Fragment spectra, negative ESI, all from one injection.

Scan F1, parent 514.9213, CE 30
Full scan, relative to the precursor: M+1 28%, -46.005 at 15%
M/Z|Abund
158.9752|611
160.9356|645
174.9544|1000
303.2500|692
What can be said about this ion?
Reads as inorganic or metal-containing ion. Estimated probability 0.65. Elutes at 17.0 min.

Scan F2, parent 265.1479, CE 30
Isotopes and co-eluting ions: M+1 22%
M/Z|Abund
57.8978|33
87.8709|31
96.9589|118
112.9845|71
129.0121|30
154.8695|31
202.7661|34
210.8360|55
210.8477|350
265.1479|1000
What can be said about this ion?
The ion is C12H25O4S-. This scan alone may not settle the call. Elutes at 17.0 min.

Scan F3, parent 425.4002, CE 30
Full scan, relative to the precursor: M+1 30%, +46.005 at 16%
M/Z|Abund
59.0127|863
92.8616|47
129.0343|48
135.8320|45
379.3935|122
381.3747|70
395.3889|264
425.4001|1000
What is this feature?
The ion is C27H53O3-. Elutes at 17.0 min.

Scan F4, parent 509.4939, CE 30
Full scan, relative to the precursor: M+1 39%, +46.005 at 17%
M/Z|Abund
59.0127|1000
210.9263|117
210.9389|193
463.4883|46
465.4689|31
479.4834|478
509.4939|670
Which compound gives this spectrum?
Tentative composition C33H65O3-. Elutes at 17.1 min.

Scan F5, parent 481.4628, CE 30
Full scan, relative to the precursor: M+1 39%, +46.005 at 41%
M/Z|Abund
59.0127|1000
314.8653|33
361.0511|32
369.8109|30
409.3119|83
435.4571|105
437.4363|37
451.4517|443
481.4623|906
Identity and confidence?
The ion is C31H61O3-. Elutes at 17.1 min.

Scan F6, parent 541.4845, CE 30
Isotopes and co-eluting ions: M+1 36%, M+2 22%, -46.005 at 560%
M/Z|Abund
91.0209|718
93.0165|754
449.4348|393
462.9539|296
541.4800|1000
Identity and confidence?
The ion is C33H65O5-. Another ion of the same compound would help confirm this. Some main peaks are unassigned, so the spectrum may be mixed. Elutes at 17.1 min.

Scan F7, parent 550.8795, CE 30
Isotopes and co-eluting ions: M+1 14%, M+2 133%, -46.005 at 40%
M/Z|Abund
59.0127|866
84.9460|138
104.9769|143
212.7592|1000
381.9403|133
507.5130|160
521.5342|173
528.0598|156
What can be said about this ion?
Reads as inorganic or metal-containing ion. Estimated probability 0.65. Elutes at 17.1 min.

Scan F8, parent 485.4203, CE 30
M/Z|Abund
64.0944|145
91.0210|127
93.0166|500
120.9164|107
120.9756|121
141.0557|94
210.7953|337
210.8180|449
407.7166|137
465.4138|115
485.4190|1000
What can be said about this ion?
Unknown. The spectrum may be mixed. Elutes at 17.1 min.

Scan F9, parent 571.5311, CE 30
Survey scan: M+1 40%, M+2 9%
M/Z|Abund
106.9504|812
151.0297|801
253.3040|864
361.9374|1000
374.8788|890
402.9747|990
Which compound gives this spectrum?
Reads as inorganic or metal-containing ion. Estimated probability 0.65. Elutes at 17.1 min.

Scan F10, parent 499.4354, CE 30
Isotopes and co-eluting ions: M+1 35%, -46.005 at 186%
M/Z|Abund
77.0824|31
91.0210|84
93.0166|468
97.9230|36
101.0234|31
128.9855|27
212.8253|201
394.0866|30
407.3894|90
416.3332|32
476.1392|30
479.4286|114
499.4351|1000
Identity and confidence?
Tentative composition C30H59O5-. Another ion of the same compound would help confirm this. Elutes at 17.1 min.

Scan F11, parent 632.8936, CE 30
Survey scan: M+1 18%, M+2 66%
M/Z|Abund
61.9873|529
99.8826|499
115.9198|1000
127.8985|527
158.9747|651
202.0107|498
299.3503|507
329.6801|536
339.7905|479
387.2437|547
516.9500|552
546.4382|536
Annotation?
Reads as inorganic or metal-containing ion. Estimated probability 0.65. Elutes at 17.1 min.

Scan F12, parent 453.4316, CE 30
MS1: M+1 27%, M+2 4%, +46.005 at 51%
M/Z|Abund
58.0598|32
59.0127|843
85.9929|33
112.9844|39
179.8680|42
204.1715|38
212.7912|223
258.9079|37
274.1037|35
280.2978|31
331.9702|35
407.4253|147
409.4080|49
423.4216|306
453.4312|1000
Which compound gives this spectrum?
The ion is C29H57O3-. Elutes at 17.1 min.

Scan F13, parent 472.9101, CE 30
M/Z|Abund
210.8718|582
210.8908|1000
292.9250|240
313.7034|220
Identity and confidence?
Reads as inorganic or metal-containing ion. Estimated probability 0.65. The spectrum may be mixed. Elutes at 17.1 min.

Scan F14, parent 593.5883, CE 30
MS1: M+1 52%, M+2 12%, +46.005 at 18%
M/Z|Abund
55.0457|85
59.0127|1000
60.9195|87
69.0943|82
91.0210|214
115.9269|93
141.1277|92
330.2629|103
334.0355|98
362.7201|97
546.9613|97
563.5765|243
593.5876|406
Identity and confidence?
Tentative composition C39H77O3-. Elutes at 17.1 min.

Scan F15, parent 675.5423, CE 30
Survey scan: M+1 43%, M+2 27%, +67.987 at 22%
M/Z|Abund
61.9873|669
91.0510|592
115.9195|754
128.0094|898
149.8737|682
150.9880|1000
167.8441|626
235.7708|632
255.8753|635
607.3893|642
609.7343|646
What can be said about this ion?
Reads as inorganic or metal-containing ion. Estimated probability 0.65. Elutes at 17.1 min.

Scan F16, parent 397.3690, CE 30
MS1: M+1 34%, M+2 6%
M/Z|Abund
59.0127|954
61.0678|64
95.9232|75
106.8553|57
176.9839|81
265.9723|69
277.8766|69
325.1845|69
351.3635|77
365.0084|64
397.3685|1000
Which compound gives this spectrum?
The ion is C25H49O3-. Elutes at 17.2 min.

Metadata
Instrument: Thermo Q Exactive HF-X Orbitrap
Preparation in this study: Plasma fractionated by FPLC (Superose 6); lipids extracted with MTBE/methanol/water with SPLASH internal standard; reversed-phase C30 LC-MS, Q Exactive HF-X, polarity switching, 200-1400 m/z.
Study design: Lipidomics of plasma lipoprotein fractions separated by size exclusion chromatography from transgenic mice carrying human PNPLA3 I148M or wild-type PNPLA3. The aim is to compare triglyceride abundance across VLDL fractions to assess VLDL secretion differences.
Run type: pooled QC
Method: reversed phase C30, polarity switching
Sample: sec fraction: QC Pool; material: Blood (plasma)
Study: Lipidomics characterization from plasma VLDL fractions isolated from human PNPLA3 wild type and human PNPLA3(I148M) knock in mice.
